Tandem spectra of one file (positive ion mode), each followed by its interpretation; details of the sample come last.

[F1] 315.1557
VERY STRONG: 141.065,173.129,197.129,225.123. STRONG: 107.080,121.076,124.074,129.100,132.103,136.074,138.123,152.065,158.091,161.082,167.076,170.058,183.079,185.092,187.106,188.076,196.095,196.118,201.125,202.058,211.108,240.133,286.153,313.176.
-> Best ion formula, uncertain: C14H23N2O6+. This spectrum alone may not be enough to confirm it. Retention time: 51 s.
Candidates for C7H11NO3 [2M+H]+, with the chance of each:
ethyl (2R)-5-hydroxy-3,4-dihydro-2H-pyrrole-2-carboxylate, CCOC(=O)C1CCC(=O)N1 (0.30)
something else (0.70)
Peak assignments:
286.153 = C13H22N2O5+•
225.123 = C11H17N2O3+ (C3H6O3 lost)
211.108 = C10H15N2O3+
202.058 = C7H10N2O5+•
197.129 = C10H17N2O2+
196.118 = C7H18NO5+
185.092 = C8H13N2O3+
173.129 = C8H17N2O2+
170.058 = C8H10O4+•
161.082 = C7H13O4+
132.103 = C6H14NO2+
121.076 = C7H9N2+

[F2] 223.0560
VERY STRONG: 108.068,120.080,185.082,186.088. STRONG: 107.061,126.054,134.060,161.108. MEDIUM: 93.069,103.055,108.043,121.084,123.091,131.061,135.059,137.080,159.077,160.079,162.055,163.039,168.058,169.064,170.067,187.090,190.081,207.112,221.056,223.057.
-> Fragments with one fitting formula: 103.055 C8H7+. Retention time: 52 s.

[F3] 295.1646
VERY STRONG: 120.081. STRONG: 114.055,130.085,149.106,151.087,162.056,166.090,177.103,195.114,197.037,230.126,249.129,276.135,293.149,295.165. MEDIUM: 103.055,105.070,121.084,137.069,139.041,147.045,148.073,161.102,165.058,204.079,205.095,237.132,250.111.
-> Best ion formula, uncertain: C15H23N2O4+. This spectrum alone may not be enough to confirm it. Retention time: 55 s.
Peak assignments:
295.165 = C15H23N2O4+ precursor
204.079 = C12H12O3+•
195.114 = C10H15N2O2+
177.103 = C10H13N2O+
165.058 = C12H7N+•
162.056 = C9H8NO2+
151.087 = C8H11N2O+
147.045 = C9H7O2+
120.081 = C8H10N+
114.055 = C5H8NO2+
105.070 = C8H9+
103.055 = C8H7+

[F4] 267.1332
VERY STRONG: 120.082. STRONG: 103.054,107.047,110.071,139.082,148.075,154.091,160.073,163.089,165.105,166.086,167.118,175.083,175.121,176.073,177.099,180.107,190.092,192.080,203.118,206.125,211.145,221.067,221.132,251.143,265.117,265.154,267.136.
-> Ranked ion formulas (unconfirmed): C13H19N2O4+, score 0.18. Mass differences fit CH2O2 + H2O to 203.118. Fragments with one fitting formula: 120.082 C8H10N+, 103.054 C8H7+. Retention time: 61 s.

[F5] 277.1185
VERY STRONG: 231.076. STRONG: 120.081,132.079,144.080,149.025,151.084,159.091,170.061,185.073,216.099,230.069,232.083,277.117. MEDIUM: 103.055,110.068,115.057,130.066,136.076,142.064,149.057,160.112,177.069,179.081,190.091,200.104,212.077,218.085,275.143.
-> Tentatively Oxagrelate, CCOC(=O)c1c(C)cc2c(CO)n[nH]c(=O)c2c1C (C14H16N2O4, [M+H]+). Retention time: 64 s.
Candidates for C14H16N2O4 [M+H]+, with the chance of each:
Oxagrelate, CCOC(=O)c1c(C)cc2c(CO)n[nH]c(=O)c2c1C (0.56)
something else (0.44)
Peak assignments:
277.117 = C14H17N2O4+ precursor
231.076 = C12H11N2O3+ (C2H6O lost)
230.069 = C12H10N2O3+•
179.081 = C9H11N2O2+ (C5H6O2 lost)
170.061 = C11H8NO+
160.112 = C11H14N+
159.091 = C10H11N2+
149.057 = C4H9N2O4+
136.076 = C8H10NO+
130.066 = C9H8N+
120.081 = C8H10N+
103.055 = C8H7+

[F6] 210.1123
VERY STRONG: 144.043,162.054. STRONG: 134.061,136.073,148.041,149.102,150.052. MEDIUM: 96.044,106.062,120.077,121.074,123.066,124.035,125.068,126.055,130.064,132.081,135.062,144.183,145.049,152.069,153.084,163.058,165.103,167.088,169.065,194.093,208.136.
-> Best ion formula, uncertain: C11H16NO3+. Retention time: 67 s.

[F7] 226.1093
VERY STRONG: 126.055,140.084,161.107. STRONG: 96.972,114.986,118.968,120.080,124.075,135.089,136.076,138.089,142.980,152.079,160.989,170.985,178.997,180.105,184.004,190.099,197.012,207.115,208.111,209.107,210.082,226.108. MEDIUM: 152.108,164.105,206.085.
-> Best ion formula, uncertain: C11H16NO4+. This scan alone may not settle the call. Some main peaks are unassigned, so the spectrum may be mixed. Retention time: 71 s.

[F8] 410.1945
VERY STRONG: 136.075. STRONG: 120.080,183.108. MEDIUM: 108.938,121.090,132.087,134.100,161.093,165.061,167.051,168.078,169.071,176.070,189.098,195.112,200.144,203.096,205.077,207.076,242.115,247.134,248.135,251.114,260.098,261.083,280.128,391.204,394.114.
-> Unknown. Retention time: 75 s.

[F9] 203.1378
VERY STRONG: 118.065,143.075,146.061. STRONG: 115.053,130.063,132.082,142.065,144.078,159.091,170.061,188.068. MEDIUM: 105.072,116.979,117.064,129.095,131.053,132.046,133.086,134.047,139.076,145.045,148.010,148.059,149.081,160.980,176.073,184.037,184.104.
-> Not annotated. Retention time: 78 s.

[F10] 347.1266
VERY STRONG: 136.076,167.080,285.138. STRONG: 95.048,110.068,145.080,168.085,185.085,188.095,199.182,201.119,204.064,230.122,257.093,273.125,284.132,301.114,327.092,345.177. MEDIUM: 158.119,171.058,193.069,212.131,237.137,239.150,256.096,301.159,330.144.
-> Mass differences fit C2H2O3 to 273.125. Fragments with one fitting formula: 158.119 C8H16NO2+. Retention time: 78 s.

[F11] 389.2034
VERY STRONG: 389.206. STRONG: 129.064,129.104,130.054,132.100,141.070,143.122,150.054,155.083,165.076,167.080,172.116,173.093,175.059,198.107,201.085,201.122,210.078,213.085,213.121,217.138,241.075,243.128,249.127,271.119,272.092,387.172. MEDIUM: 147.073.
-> Ion C16H29N4O7+, likely [M+H]+ of C16H28N4O7; structure open. This scan alone may not settle the call. Retention time: 81 s.
Peak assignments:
389.206 = C16H29N4O7+ precursor
243.128 = C6H19N4O6+
241.075 = C14H11NO3+•
210.078 = C13H10N2O+•
201.122 = C9H17N2O3+
173.093 = C7H13N2O3+
150.054 = C8H8NO2+
141.070 = C11H9+

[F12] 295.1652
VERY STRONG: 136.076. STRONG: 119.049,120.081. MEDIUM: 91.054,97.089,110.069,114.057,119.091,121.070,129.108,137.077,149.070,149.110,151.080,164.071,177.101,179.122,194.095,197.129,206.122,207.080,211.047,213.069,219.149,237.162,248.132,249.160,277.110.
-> Ion C15H23N2O4+, likely [M+H]+ of C15H22N2O4; structure open. Retention time: 87 s.
Peak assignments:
249.160 = C14H21N2O2+ (CH2O2 lost)
219.149 = C13H19N2O+ (C2H4O3 lost)
197.129 = C10H17N2O2+ (C5H6O2 lost)
194.095 = C11H14O3+•
164.071 = C9H10NO2+
149.070 = C8H9N2O+
136.076 = C8H10NO+
120.081 = C8H10N+
119.049 = C8H7O+
91.054 = C7H7+

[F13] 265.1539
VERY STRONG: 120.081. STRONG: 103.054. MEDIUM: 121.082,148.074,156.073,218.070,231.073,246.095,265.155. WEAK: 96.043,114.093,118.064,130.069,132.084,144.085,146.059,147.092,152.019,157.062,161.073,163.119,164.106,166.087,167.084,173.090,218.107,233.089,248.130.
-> Best ion formula, uncertain: C14H21N2O3+. Retention time: 88 s.
Peak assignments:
265.155 = C14H21N2O3+ precursor
120.081 = C8H10N+
103.054 = C8H7+

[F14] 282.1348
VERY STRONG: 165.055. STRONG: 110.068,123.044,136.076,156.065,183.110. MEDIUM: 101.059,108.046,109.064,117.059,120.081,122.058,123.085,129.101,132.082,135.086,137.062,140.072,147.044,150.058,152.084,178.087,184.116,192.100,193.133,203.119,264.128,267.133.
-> Ion C14H20NO5+, likely [M+H]+ of C14H19NO5; structure open. Retention time: 88 s.

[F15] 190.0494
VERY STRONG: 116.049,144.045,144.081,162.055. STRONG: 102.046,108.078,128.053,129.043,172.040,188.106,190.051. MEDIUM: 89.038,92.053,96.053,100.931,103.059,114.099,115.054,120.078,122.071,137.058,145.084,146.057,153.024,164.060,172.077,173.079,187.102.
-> Best ion formula, uncertain: C10H8NO3+. Retention time: 92 s.

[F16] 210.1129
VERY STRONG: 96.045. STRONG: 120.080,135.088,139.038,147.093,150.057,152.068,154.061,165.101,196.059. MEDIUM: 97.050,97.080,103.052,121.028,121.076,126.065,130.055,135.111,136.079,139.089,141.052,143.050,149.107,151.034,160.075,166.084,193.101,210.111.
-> Ion C11H16NO3+, likely [M+H]+ of C11H15NO3; structure open. Some main peaks are unassigned, so the spectrum may be mixed. Retention time: 95 s.

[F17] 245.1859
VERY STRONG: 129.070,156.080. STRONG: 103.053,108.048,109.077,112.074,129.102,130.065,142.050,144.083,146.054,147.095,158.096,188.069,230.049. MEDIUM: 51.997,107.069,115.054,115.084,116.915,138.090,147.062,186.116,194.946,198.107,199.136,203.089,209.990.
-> Fragments with one fitting formula: 107.069 C4H11O3+. Retention time: 96 s.

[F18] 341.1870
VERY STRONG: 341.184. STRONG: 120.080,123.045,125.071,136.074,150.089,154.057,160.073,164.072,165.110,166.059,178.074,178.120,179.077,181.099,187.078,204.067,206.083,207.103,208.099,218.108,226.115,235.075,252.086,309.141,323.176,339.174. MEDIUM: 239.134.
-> Best ion formula, uncertain: C20H25N2O3+. Retention time: 101 s.

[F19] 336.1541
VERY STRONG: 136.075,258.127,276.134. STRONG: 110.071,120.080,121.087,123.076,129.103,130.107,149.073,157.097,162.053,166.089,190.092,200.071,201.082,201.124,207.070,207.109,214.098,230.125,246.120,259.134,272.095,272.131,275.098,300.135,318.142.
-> Mass differences fit H2O to 318.142. Fragments with one fitting formula: 121.087 C5H13O3+. Retention time: 108 s.

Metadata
Organism or sample type: Homo sapiens
Mass spectrometer: maXis
Study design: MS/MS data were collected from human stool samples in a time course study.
Method: maXis instrument, MS/MS
Material: stool
Dataset: Human Stool Study from Human Stool
Accession: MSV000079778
